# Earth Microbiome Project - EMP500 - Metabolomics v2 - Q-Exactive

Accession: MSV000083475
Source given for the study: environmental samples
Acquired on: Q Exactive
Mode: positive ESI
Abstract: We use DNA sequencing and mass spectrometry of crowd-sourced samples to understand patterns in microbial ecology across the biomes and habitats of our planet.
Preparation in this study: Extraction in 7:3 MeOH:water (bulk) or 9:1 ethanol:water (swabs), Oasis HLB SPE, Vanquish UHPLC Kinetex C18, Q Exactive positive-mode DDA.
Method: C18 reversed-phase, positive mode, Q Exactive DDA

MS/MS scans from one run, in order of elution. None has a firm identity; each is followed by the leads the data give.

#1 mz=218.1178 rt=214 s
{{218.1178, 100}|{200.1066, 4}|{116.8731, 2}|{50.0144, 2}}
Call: Ion C13H16NO2+, likely [M+H]+ of C13H15NO2; structure open. Estimated probability 0.72.
Fragment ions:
- 218.1178 = C13H16NO2+ precursor
- 200.1066 = C13H14NO+ loss of H2O
- 50.0144 = C4H2+•

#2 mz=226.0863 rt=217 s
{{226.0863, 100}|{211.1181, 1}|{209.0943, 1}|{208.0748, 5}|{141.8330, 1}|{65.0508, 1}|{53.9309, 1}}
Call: Ion C14H12NO2+, likely [M+H]+ of C14H11NO2; structure open. Estimated probability 0.83.
Fragment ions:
- 226.0863 = C14H12NO2+ precursor
- 208.0748 = C14H10NO+ loss of H2O

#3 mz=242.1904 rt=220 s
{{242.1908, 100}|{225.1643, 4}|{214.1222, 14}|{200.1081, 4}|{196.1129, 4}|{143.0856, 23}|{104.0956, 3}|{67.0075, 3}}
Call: Ion formula probably C17H24N+. This ion alone may not settle the call. Estimated probability 0.81.
Fragment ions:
- 242.1908 = C17H24N+ precursor
- 225.1643 = C17H21+ loss of NH3
- 143.0856 = C11H11+ loss of C6H13N

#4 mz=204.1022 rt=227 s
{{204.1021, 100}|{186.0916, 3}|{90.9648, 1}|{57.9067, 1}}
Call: Ion C12H14NO2+, likely [M+H]+ of C12H13NO2; structure open. Estimated probability 0.87.
Structure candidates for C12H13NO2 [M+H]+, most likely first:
- Indole-3-butyric acid, O=C(O)CCCc1c[nH]c2ccccc12, p=0.36
- something else, p=0.64
Fragment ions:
- 204.1021 = C12H14NO2+ precursor
- 186.0916 = C12H12NO+ loss of H2O

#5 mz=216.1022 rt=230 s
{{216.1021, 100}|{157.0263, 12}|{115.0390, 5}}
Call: Composition C13H14NO2+; not identified further. This scan alone may not settle the call.

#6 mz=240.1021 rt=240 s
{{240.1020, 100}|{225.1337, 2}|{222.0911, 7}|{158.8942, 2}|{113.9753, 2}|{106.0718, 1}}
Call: Ion formula probably C15H14NO2+.

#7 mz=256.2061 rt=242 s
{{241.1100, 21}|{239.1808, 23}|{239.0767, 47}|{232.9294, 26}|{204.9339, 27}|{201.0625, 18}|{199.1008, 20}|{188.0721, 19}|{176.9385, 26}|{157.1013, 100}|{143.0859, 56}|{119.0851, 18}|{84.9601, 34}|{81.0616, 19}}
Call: By mass alone: 157.1013 C12H13+, 143.0859 C11H11+, 119.0851 C9H11+.

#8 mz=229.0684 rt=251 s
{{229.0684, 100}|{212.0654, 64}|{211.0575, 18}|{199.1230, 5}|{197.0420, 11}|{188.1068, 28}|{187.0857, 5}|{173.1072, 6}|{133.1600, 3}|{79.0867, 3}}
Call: Mass differences fit H2O to 211.0575, CH4O to 197.0420.

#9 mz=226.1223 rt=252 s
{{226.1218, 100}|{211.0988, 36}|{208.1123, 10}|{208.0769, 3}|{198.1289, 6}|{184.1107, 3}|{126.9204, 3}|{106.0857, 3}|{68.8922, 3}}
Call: Ion formula probably C15H16NO+. Estimated probability 0.74.
Fragment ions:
- 226.1218 = C15H16NO+ precursor
- 211.0988 = C14H13NO+•
- 208.1123 = C15H14N+ loss of H2O

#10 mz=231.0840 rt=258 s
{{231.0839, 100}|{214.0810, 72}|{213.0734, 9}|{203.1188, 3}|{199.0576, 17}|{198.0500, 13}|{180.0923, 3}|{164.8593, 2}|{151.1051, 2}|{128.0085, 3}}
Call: Ion C14H15OS+, likely [M+H]+ of C14H14OS; structure open. Estimated probability 0.87.
Fragment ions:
- 231.0839 = C14H15OS+ precursor
- 214.0810 = C14H14S+•
- 213.0734 = C14H13S+ loss of H2O
- 199.0576 = C13H11S+ loss of CH4O
- 198.0500 = C13H10S+•

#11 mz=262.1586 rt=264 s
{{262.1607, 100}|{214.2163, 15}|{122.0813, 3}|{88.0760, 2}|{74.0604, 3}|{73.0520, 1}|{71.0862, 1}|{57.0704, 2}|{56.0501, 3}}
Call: By mass alone: 88.0760 C4H10NO+, 74.0604 C3H8NO+.

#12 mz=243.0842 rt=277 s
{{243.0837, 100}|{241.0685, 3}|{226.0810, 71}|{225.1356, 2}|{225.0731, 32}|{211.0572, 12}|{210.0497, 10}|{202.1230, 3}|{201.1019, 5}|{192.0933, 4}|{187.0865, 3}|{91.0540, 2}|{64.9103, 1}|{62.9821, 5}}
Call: Ion formula probably C15H15OS+. Estimated probability 0.60.
Structure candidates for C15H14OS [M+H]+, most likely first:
- 9,9-dimethylthioxanthene 10-oxide, CC1(C)c2ccccc2S(=O)c2ccccc21, p=0.16
- something else, p=0.84
Fragment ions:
- 243.0837 = C15H15OS+ precursor
- 226.0810 = C15H14S+•
- 225.0731 = C15H13S+ loss of H2O
- 211.0572 = C14H11S+ loss of CH4O
- 210.0497 = C14H10S+•

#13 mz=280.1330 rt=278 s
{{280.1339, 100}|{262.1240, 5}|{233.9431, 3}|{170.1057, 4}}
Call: Ion formula probably C18H18NO2+. This ion alone may not settle the call.

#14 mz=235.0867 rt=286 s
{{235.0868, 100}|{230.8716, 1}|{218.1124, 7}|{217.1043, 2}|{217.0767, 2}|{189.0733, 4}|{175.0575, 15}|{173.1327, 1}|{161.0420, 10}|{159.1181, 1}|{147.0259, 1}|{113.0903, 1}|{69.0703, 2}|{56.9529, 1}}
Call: Mass differences fit H2O to 217.0767. By mass alone: 69.0703 C5H9+.

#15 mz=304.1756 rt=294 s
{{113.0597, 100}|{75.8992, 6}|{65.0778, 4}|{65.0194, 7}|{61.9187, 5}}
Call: Ion formula probably C14H26NO6+. Class: Carboxylic acids and derivatives. Estimated probability 0.89.
Fragment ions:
- 113.0597 = C6H9O2+ loss of C8H17NO4

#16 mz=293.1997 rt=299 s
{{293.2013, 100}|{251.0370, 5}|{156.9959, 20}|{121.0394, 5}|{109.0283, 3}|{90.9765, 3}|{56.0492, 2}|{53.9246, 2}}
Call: By mass alone: 56.0492 C3H6N+.

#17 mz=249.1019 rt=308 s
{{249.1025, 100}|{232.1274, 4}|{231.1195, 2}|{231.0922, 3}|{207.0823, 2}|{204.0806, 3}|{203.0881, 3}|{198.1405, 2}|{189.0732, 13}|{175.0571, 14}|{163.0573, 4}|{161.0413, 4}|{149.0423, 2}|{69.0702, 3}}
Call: Mass differences fit H2O to 231.0922, CH3NO to 204.0806. By mass alone: 69.0702 C5H9+.

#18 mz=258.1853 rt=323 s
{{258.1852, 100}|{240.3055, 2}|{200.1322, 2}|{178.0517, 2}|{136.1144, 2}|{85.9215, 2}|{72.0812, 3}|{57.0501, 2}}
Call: Ion formula probably C17H24NO+.

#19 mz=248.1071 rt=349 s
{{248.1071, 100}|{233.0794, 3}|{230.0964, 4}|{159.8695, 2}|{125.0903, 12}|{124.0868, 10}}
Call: Mass differences fit H2O to 230.0964. By mass alone: 124.0868 C6H10N3+.

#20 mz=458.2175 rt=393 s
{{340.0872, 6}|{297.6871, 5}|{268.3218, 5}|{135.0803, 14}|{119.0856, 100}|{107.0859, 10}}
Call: Ion formula probably C25H32NO7+. Estimated probability 0.74.
Fragment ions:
- 135.0803 = C9H11O+
- 119.0856 = C9H11+
- 107.0859 = C8H11+

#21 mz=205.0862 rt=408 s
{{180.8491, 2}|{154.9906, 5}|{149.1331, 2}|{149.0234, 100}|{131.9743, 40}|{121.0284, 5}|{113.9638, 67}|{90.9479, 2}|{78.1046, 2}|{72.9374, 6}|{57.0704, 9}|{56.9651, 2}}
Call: [M+H-H2O]+ of C12H14O4, probably Monobutyl phthalate, CCCCOC(=O)c1ccccc1C(=O)O. Much of the strong signal is not assigned to this ion.
